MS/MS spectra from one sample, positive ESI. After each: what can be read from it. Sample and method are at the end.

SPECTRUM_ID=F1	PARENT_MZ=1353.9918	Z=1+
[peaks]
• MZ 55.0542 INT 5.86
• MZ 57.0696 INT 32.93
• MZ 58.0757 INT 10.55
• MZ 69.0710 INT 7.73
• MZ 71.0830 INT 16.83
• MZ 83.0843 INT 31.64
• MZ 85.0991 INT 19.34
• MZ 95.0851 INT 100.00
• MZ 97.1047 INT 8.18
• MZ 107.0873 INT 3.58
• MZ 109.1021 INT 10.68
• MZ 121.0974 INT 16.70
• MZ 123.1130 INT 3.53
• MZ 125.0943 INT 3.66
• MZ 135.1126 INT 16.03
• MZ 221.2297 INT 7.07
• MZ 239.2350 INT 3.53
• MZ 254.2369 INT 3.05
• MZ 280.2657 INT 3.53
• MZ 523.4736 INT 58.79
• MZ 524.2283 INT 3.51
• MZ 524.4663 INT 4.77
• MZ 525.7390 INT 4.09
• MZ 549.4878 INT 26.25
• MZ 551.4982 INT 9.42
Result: Low-mass fragments fit 109.1021 C8H13+, 95.0851 C7H11+, 83.0843 C6H11+, 57.0696 C4H9+, 55.0542 C4H7+. Elutes at 1748 s.

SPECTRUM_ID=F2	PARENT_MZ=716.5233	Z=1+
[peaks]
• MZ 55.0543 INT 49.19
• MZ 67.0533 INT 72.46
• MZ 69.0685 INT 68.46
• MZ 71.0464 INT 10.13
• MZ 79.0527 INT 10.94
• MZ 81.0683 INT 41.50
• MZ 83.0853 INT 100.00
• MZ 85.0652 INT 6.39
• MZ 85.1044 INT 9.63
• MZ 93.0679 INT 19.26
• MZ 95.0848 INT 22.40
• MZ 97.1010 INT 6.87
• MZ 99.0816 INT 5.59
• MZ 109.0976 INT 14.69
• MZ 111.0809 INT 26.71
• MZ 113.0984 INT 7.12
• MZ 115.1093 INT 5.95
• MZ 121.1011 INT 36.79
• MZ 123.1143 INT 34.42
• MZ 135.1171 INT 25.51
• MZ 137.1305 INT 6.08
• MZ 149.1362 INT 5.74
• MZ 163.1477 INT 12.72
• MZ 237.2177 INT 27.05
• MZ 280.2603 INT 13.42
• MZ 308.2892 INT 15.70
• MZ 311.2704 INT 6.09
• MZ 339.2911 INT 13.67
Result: Ion C39H75NO8P+, likely [M+H]+ of C39H74NO8P; structure open. Confidence 0.78. Elutes at 1749 s.
Peak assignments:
  311.2704 = C23H35+
  163.1477 = C12H19+
  135.1171 = C10H15+
  121.1011 = C9H13+
  111.0809 = C7H11O+
  97.1010 = C7H13+
  95.0848 = C7H11+
  85.0652 = C5H9O+
  83.0853 = C6H11+
  67.0533 = C5H7+
  55.0543 = C4H7+

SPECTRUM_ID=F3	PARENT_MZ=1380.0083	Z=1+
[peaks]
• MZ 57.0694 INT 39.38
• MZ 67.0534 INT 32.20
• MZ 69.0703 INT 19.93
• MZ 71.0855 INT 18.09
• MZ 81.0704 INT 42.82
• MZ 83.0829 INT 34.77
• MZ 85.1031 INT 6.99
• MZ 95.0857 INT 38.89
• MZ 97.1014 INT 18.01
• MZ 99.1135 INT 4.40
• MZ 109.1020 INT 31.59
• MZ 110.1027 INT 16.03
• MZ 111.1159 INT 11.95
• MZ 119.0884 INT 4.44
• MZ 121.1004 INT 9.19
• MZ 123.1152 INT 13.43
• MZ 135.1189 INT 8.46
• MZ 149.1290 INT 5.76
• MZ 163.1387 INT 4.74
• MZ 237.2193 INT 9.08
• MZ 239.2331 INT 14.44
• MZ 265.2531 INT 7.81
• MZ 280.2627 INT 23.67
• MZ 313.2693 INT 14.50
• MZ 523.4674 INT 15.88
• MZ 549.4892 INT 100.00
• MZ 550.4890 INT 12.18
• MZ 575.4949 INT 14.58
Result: The ion is C74H145N2O16P2+. Another ion of the same compound would help confirm this. Confidence 0.97. Elutes at 1750 s.
Peak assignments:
  280.2627 = C18H34NO+
  265.2531 = C18H33O+
  237.2193 = C16H29O+
  149.1290 = C6H17N2O2+
  121.1004 = C9H13+
  111.1159 = C8H15+
  109.1020 = C8H13+
  97.1014 = C7H13+
  95.0857 = C7H11+
  81.0704 = C6H9+
  71.0855 = C5H11+
  69.0703 = C5H9+
  67.0534 = C5H7+
  57.0694 = C4H9+

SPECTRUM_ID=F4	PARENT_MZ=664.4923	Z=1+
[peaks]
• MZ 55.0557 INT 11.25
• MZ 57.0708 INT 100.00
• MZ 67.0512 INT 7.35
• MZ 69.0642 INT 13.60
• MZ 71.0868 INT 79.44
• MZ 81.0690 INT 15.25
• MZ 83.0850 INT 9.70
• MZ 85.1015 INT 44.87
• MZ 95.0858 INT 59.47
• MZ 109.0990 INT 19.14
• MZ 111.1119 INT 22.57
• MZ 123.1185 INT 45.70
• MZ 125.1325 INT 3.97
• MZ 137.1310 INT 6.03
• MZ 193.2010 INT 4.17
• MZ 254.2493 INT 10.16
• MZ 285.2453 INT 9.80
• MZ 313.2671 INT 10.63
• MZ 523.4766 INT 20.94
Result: The ion is C35H71NO8P+. A better scan would help confirm this. Elutes at 1751 s.

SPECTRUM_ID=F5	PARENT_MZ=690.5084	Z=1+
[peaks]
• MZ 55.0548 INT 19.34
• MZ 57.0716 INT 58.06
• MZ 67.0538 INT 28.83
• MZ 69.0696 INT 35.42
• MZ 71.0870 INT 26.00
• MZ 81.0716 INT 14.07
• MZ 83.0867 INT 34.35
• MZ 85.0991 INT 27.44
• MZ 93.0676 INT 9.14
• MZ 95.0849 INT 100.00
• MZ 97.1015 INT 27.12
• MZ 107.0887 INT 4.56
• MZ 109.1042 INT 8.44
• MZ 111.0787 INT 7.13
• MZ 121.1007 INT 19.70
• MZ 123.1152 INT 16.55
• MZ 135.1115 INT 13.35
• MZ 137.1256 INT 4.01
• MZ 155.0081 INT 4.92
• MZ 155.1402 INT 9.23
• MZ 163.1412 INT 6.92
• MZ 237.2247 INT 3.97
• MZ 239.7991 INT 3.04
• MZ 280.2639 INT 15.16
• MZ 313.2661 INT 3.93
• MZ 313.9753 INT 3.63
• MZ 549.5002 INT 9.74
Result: The ion is C37H73NO8P+. A better scan would help confirm this. Confidence 0.95. Elutes at 1755 s.
Peak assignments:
  549.5002 = C32H70O4P+ (loss of C5H3NO4)
  280.2639 = C18H34NO+
  121.1007 = C9H13+
  97.1015 = C7H13+
  95.0849 = C7H11+
  69.0696 = C5H9+
  67.0538 = C5H7+
  55.0548 = C4H7+

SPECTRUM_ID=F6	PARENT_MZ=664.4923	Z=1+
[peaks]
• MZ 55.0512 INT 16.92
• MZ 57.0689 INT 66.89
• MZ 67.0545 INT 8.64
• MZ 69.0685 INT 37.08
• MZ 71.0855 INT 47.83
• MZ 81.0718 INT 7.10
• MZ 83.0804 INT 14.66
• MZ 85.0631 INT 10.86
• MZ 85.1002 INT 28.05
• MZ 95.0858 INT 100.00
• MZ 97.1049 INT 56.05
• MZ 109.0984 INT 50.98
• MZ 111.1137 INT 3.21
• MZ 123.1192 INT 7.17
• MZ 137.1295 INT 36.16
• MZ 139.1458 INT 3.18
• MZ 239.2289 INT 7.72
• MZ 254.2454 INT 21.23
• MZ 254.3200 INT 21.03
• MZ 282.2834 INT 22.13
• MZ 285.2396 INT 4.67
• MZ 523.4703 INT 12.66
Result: [M+H]+ of PE 30:0, C35H70NO8P. A better scan would help confirm this. Confidence 0.91. Elutes at 1764 s.
Peak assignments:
  523.4703 = C33H63O4+ (loss of C2H8NO4P)
  285.2396 = C17H33O3+
  254.2454 = C16H32NO+
  95.0858 = C7H11+
  85.1002 = C6H13+
  71.0855 = C5H11+
  69.0685 = C5H9+
  67.0545 = C5H7+
  57.0689 = C4H9+

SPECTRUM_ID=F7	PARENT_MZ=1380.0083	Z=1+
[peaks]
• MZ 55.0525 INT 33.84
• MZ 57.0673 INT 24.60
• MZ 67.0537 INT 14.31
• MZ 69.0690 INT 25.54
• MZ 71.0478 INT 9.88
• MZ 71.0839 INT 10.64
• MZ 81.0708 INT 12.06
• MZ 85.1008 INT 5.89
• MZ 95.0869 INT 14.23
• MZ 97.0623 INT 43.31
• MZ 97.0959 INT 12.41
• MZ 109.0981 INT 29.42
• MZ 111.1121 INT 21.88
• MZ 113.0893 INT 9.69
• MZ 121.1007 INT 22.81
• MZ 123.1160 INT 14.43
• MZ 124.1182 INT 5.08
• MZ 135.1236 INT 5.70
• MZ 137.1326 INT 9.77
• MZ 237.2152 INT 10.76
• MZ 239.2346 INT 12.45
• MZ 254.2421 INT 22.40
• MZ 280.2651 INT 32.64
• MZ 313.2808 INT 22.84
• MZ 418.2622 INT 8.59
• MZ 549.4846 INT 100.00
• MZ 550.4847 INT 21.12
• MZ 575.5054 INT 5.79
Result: Ion formula probably C74H145N2O16P2+. Another ion of the same compound would help confirm this. Some main peaks are unassigned, so the spectrum may be mixed. Elutes at 1764 s.

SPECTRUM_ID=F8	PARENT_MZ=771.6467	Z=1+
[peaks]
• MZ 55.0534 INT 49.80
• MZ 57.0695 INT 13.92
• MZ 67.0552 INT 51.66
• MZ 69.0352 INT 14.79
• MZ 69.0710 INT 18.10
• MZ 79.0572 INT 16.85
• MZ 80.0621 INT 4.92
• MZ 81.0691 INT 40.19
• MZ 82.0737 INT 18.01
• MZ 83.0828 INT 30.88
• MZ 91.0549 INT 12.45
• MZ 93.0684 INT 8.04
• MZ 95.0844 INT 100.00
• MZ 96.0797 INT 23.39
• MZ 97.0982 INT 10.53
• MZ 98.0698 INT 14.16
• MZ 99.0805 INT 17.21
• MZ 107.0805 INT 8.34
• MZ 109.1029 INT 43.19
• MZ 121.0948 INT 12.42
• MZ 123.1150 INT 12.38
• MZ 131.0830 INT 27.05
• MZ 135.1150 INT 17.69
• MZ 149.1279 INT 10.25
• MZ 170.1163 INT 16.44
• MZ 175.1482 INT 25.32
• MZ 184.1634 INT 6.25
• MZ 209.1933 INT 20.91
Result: Ion formula probably C44H87N2O8+. A better scan would help confirm this. Confidence 0.71. Elutes at 1766 s.
Peak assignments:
  175.1482 = C13H19+
  170.1163 = C9H16NO2+
  149.1279 = C6H17N2O2+
  107.0805 = C3H11N2O2+
  99.0805 = C6H11O+
  96.0797 = C6H10N+
  95.0844 = C7H11+
  91.0549 = C7H7+
  81.0691 = C6H9+
  67.0552 = C5H7+
  57.0695 = C4H9+
  55.0534 = C4H7+

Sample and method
Organism or sample type: Vibrio cholerae
Acquired on: 6530A Q-TOF LC/MS
This injection: strain: O1 El Tor A1552 smooth variant; medium: Lysogeny Broth
Dataset: Vibrio cholerae in planktonic and biofilm growth modes exposed to Ag nanoparticles
